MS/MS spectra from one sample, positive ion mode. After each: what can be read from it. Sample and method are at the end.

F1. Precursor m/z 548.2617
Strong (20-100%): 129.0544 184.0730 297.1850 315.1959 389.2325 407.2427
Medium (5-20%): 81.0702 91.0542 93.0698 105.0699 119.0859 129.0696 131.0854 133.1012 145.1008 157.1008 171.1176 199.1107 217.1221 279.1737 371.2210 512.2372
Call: Precursor loses C2H8NO4P to 407.2427. Tentative formulas, best first: C25H43NO10P+ 0.63; C32H38NO7+ 0.20. The first would be C25H42NO10P as [M+H]+. If C25H43NO10P+: fragments: 407.2427 C23H35O6+, 389.2325 C23H33O5+, 315.1959 C20H27O3+, 297.1850 C20H25O2+, 279.1737 C20H23O+, 217.1221 C14H17O2+, 199.1107 C14H15O+, 171.1176 C13H15+, 157.1008 C12H13+, 145.1008 C11H13+, 133.1012 C10H13+, 131.0854 C10H11+, 129.0696 C10H9+, 129.0544 C6H9O3+, 119.0859 C9H11+, 105.0699 C8H9+, 93.0698 C7H9+, 91.0542 C7H7+, 81.0702 C6H9+. It comes off at 3.3 min.

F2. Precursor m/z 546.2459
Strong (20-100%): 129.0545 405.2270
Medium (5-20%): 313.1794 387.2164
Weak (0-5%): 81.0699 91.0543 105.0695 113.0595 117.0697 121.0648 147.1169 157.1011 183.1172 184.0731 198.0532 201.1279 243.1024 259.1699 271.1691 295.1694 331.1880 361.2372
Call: Precursor loses C2H8NO4P to 405.2270. Tentative formulas, best first: C25H41NO10P+ 0.44; C30H37NNaO7+ 0.08. It comes off at 3.3 min.

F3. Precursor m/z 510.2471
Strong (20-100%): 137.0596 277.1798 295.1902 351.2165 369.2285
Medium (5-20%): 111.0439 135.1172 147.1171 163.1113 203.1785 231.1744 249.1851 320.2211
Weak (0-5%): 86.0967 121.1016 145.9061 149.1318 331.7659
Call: Precursor loses C2H8NO4P to 369.2285. Low-mass fragments fit 147.1171 C11H15+, 135.1172 C10H15+. Tentative formulas, best first: C29H36NO7+ 0.23. It comes off at 3.3 min.

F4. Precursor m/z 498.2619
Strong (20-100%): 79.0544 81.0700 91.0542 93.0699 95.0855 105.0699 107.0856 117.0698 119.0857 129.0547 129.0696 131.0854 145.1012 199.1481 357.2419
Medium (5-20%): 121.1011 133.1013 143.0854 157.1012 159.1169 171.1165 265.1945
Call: Tentative composition C25H41NO7P+. It comes off at 3.8 min.
Peak formulas, by exact mass: 79.0544 C6H7+ | 81.0700 C6H9+ | 91.0542 C7H7+ | 93.0699 C7H9+ | 95.0855 C7H11+ | 105.0699 C8H9+ | 107.0856 C8H11+ | 117.0698 C9H9+ | 119.0857 C9H11+ | 121.1011 C9H13+ | 129.0547 C6H9O3+ | 129.0696 C10H9+ | 131.0854 C10H11+ | 133.1013 C10H13+ | 143.0854 C11H11+ | 145.1012 C11H13+ | 157.1012 C12H13+ | 159.1169 C12H15+ | 171.1165 C13H15+ | 199.1481 C15H19+ | 265.1945 C20H25+ | 357.2419 C23H33O3+

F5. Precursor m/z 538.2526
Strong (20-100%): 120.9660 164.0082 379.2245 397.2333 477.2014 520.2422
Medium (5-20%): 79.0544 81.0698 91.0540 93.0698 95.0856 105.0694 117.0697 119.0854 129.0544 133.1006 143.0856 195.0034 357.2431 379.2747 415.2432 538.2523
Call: Likely the lipid PE 20:4 (C25H42NO8P, [M+Na]+). It comes off at 3.8 min.
Peak formulas, by exact mass: 79.0544 C6H7+ | 81.0698 C6H9+ | 91.0540 C7H7+ | 93.0698 C7H9+ | 95.0856 C7H11+ | 105.0694 C8H9+ | 117.0697 C9H9+ | 119.0854 C9H11+ | 129.0544 C6H9O3+ | 133.1006 C10H13+ | 143.0856 C11H11+ | 164.0082 C2H8NNaO4P+ | 195.0034 C3H9NaO6P+ | 357.2431 C23H33O3+ | 397.2333 C23H34NaO4+ | 477.2014 C23H35NaO7P+ (C2H7NO lost) | 520.2422 C25H40NNaO7P+ (H2O lost) | 538.2523 C25H42NNaO8P+ precursor

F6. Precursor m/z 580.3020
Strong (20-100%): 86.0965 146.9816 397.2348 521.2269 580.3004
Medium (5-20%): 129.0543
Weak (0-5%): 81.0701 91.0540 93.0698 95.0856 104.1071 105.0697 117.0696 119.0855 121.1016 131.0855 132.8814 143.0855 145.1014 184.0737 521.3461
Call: A weak lead: LPC 20:5;O, C28H48NO8P, [M+Na]+. It comes off at 3.8 min.
Peak formulas, by exact mass: 86.0965 C5H12N+ | 93.0698 C7H9+ | 129.0543 C6H9O3+ | 146.9816 C2H5NaO4P+ | 521.2269 C25H39NaO8P+ (C3H9N lost) | 580.3004 C28H48NNaO8P+ precursor

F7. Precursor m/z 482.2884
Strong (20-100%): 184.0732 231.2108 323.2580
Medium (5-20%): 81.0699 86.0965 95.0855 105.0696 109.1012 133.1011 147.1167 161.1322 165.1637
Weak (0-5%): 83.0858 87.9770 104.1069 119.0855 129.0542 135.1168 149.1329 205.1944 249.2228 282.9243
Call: Tentative formulas, best first: C22H45NO8P+ 0.53; C29H40NO5+ 0.19. The first would be C22H44NO8P as [M+H]+. If C22H45NO8P+: fragment formulas: 323.2580 C20H35O3+, 231.2108 C17H27+, 165.1637 C12H21+, 161.1322 C12H17+, 149.1329 C11H17+, 147.1167 C11H15+, 135.1168 C10H15+, 133.1011 C10H13+, 109.1012 C8H13+, 105.0696 C8H9+, 95.0855 C7H11+, 86.0965 C5H12N+, 81.0699 C6H9+. It comes off at 3.8 min.

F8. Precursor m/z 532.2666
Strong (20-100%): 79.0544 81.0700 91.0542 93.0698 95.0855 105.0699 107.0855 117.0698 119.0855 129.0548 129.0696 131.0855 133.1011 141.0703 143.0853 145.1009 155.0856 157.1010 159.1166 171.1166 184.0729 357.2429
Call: Tentative formulas, best first: C25H43NO9P+ 0.50. The first would be C25H42NO9P as [M+H]+. If C25H43NO9P+: main product ions: 357.2429 C23H33O3+, 171.1166 C13H15+, 159.1166 C12H15+, 157.1010 C12H13+, 155.0856 C12H11+, 145.1009 C11H13+, 143.0853 C11H11+, 141.0703 C11H9+, 133.1011 C10H13+, 131.0855 C10H11+, 129.0696 C10H9+, 129.0548 C6H9O3+, 119.0855 C9H11+, 117.0698 C9H9+, 107.0855 C8H11+, 105.0699 C8H9+, 95.0855 C7H11+, 93.0698 C7H9+, 91.0542 C7H7+, 81.0700 C6H9+, 79.0544 C6H7+. It comes off at 3.9 min.

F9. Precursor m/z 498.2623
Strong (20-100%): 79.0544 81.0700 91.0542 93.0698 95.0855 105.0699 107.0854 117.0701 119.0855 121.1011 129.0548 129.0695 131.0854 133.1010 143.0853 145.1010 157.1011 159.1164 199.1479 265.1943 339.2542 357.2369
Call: Tentative composition C25H41NO7P+. It comes off at 3.9 min.
Peak formulas, by exact mass: 79.0544 C6H7+ | 81.0700 C6H9+ | 91.0542 C7H7+ | 93.0698 C7H9+ | 95.0855 C7H11+ | 105.0699 C8H9+ | 107.0854 C8H11+ | 117.0701 C9H9+ | 119.0855 C9H11+ | 121.1011 C9H13+ | 129.0548 C6H9O3+ | 129.0695 C10H9+ | 131.0854 C10H11+ | 133.1010 C10H13+ | 143.0853 C11H11+ | 145.1010 C11H13+ | 157.1011 C12H13+ | 159.1164 C12H15+ | 199.1479 C15H19+ | 265.1943 C20H25+ | 339.2542 C20H35O4+

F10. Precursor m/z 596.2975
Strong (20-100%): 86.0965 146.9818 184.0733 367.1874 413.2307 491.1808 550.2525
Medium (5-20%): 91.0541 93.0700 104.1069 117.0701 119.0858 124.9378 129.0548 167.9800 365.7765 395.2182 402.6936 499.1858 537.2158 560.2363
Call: Low-mass fragments fit 129.0548 C6H9O3+, 119.0858 C9H11+, 117.0701 C9H9+, 104.1069 C5H14NO+, 93.0700 C7H9+, 91.0541 C7H7+, 86.0965 C5H12N+. It comes off at 3.9 min.

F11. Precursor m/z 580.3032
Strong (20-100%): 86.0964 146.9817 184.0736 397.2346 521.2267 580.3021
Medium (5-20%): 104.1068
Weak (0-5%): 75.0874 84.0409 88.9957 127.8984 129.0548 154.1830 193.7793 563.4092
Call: A weak lead: LPC 20:5;O, C28H48NO8P, [M+Na]+. It comes off at 3.9 min.
Peak formulas, by exact mass: 86.0964 C5H12N+ | 104.1068 C5H14NO+ | 146.9817 C2H5NaO4P+ | 521.2267 C25H39NaO8P+ (C3H9N lost) | 580.3021 C28H48NNaO8P+ precursor

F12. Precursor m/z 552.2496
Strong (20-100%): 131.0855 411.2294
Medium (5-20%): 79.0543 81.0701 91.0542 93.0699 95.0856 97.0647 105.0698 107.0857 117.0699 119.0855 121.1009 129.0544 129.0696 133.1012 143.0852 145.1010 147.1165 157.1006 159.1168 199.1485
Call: Precursor loses C2H8NO4P to 411.2294. Low-mass fragments fit 159.1168 C12H15+, 157.1006 C12H13+, 147.1165 C11H15+, 145.1010 C11H13+, 143.0852 C11H11+, 133.1012 C10H13+, 131.0855 C10H11+, 129.0696 C10H9+, 121.1009 C9H13+, 119.0855 C9H11+, 117.0699 C9H9+, 107.0857 C8H11+, 105.0698 C8H9+, 95.0856 C7H11+, 93.0699 C7H9+, 91.0542 C7H7+, 81.0701 C6H9+, 79.0543 C6H7+. Commonly read as 91.0542 (benzyl or tropylium), though other structures fit. It comes off at 3.9 min.

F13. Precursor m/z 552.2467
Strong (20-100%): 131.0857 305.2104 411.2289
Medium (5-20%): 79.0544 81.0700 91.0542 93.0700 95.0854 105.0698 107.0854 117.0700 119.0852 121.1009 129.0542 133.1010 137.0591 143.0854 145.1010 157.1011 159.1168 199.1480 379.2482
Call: Precursor loses C2H8NO4P to 411.2289. Low-mass fragments fit 159.1168 C12H15+, 157.1011 C12H13+, 145.1010 C11H13+, 143.0854 C11H11+, 133.1010 C10H13+, 131.0857 C10H11+, 121.1009 C9H13+, 119.0852 C9H11+, 117.0700 C9H9+, 107.0854 C8H11+, 105.0698 C8H9+, 95.0854 C7H11+, 93.0700 C7H9+, 91.0542 C7H7+, 81.0700 C6H9+, 79.0544 C6H7+. Commonly read as 91.0542 (benzyl or tropylium), though other structures fit. Tentative formulas, best first: C24H42NO11S+ 0.10. It comes off at 3.9 min.

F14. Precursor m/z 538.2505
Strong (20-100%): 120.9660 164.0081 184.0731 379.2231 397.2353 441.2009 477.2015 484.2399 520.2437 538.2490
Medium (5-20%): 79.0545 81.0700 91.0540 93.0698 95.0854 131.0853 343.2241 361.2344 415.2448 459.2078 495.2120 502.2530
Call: Composition C25H42NNaO8P+; not identified further. Likely class: Glycerophospholipids. It comes off at 4.0 min.
Peak formulas, by exact mass: 79.0545 C6H7+ | 81.0700 C6H9+ | 91.0540 C7H7+ | 93.0698 C7H9+ | 95.0854 C7H11+ | 131.0853 C10H11+ | 164.0081 C2H8NNaO4P+ | 361.2344 C20H34NaO4+ | 477.2015 C23H35NaO7P+ (C2H7NO lost) | 495.2120 C23H37NaO8P+ (C2H5N lost) | 520.2437 C25H40NNaO7P+ (H2O lost) | 538.2490 C25H42NNaO8P+ precursor

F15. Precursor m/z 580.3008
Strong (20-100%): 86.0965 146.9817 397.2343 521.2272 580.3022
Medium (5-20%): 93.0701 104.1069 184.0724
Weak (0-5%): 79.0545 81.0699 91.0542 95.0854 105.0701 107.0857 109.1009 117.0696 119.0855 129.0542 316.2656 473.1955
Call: A weak lead: LPC 20:5;O, C28H48NO8P, [M+Na]+. It comes off at 4.0 min.
Peak formulas, by exact mass: 79.0545 C6H7+ | 86.0965 C5H12N+ | 93.0701 C7H9+ | 95.0854 C7H11+ | 104.1069 C5H14NO+ | 129.0542 C6H9O3+ | 146.9817 C2H5NaO4P+ | 521.2272 C25H39NaO8P+ (C3H9N lost) | 580.3022 C28H48NNaO8P+ precursor

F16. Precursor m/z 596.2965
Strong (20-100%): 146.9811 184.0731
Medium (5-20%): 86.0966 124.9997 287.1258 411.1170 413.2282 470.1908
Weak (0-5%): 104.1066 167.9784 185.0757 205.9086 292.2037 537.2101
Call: Tentative composition C28H48NNaO9P+. Another ion of the same compound would help confirm this. It comes off at 4.0 min.
Peak formulas, by exact mass: 86.0966 C5H12N+ | 146.9811 C2H5NaO4P+ | 411.1170 C17H25NaO8P+

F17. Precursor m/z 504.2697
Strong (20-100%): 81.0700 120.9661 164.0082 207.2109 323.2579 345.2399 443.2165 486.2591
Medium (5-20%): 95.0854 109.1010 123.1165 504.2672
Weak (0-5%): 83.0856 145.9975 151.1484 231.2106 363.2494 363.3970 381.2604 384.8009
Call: Likely the lipid PE 17:0 (C22H44NO8P, [M+Na]+). It comes off at 4.0 min.
Peak formulas, by exact mass: 81.0700 C6H9+ | 95.0854 C7H11+ | 109.1010 C8H13+ | 123.1165 C9H15+ | 145.9975 C2H6NNaO3P+ | 164.0082 C2H8NNaO4P+ | 207.2109 C15H27+ | 231.2106 C17H27+ | 323.2579 C20H35O3+ | 363.2494 C20H36NaO4+ | 443.2165 C20H37NaO7P+ (C2H7NO lost) | 486.2591 C22H42NNaO7P+ (H2O lost) | 504.2672 C22H44NNaO8P+ precursor

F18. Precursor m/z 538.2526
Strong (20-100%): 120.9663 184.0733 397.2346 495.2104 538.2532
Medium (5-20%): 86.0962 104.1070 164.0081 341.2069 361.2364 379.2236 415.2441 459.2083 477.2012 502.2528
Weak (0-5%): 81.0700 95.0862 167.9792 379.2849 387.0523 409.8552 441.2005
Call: Composition C25H42NNaO8P+; not identified further. Likely class: Glycerophospholipids. A better scan would help confirm this. It comes off at 4.0 min.
Peak formulas, by exact mass: 81.0700 C6H9+ | 86.0962 C5H12N+ | 104.1070 C5H14NO+ | 164.0081 C2H8NNaO4P+ | 397.2346 C23H34NaO4+ | 441.2005 C20H35NaO7P+ (C5H7NO lost) | 477.2012 C23H35NaO7P+ (C2H7NO lost) | 495.2104 C23H37NaO8P+ (C2H5N lost) | 538.2532 C25H42NNaO8P+ precursor

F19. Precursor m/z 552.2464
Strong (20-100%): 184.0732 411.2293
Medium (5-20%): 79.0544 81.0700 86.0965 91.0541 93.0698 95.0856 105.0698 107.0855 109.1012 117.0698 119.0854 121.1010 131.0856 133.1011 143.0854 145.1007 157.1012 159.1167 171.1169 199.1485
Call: Precursor loses C2H8NO4P to 411.2293. Low-mass fragments fit 171.1169 C13H15+, 159.1167 C12H15+, 157.1012 C12H13+, 145.1007 C11H13+, 143.0854 C11H11+, 133.1011 C10H13+, 131.0856 C10H11+, 121.1010 C9H13+, 119.0854 C9H11+, 117.0698 C9H9+, 109.1012 C8H13+, 107.0855 C8H11+, 105.0698 C8H9+, 95.0856 C7H11+, 93.0698 C7H9+, 91.0541 C7H7+, 86.0965 C5H12N+, 81.0700 C6H9+, 79.0544 C6H7+. It comes off at 4.0 min.

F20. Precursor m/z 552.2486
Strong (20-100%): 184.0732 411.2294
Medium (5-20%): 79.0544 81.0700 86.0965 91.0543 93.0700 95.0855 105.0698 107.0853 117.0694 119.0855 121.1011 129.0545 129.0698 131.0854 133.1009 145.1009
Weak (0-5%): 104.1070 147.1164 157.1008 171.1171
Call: Precursor loses C2H8NO4P to 411.2294. Low-mass fragments fit 145.1009 C11H13+, 133.1009 C10H13+, 131.0854 C10H11+, 129.0698 C10H9+, 121.1011 C9H13+, 119.0855 C9H11+, 117.0694 C9H9+, 107.0853 C8H11+, 105.0698 C8H9+, 95.0855 C7H11+, 93.0700 C7H9+, 91.0543 C7H7+, 86.0965 C5H12N+, 81.0700 C6H9+, 79.0544 C6H7+. It comes off at 4.1 min.

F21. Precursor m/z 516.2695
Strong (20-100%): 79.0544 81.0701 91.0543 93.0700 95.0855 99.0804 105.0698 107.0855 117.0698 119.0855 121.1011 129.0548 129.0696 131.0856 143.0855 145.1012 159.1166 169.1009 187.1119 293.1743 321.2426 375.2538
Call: Low-mass fragments fit 169.1009 C13H13+, 159.1166 C12H15+, 145.1012 C11H13+, 143.0855 C11H11+, 131.0856 C10H11+, 129.0696 C10H9+, 129.0548 C6H9O3+, 121.1011 C9H13+, 119.0855 C9H11+, 117.0698 C9H9+, 107.0855 C8H11+, 105.0698 C8H9+, 95.0855 C7H11+, 93.0700 C7H9+, 91.0543 C7H7+, 81.0701 C6H9+, 79.0544 C6H7+. Commonly read as 91.0543 (benzyl or tropylium), though other structures fit. It comes off at 4.1 min.

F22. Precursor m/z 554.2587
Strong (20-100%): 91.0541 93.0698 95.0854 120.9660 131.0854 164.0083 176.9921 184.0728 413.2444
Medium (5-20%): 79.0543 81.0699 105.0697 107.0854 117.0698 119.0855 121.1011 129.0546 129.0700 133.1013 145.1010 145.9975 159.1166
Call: Low-mass fragments fit 159.1166 C12H15+, 145.1010 C11H13+, 133.1013 C10H13+, 131.0854 C10H11+, 129.0700 C10H9+, 129.0546 C6H9O3+, 121.1011 C9H13+, 119.0855 C9H11+, 117.0698 C9H9+, 107.0854 C8H11+, 105.0697 C8H9+, 95.0854 C7H11+, 93.0698 C7H9+, 91.0541 C7H7+, 81.0699 C6H9+, 79.0543 C6H7+. Commonly read as 91.0541 (benzyl or tropylium), though other structures fit. It comes off at 4.1 min.

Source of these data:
Source: Tunicata
Mass spectrometer: 6545 Q-TOF LC/MS
Preparation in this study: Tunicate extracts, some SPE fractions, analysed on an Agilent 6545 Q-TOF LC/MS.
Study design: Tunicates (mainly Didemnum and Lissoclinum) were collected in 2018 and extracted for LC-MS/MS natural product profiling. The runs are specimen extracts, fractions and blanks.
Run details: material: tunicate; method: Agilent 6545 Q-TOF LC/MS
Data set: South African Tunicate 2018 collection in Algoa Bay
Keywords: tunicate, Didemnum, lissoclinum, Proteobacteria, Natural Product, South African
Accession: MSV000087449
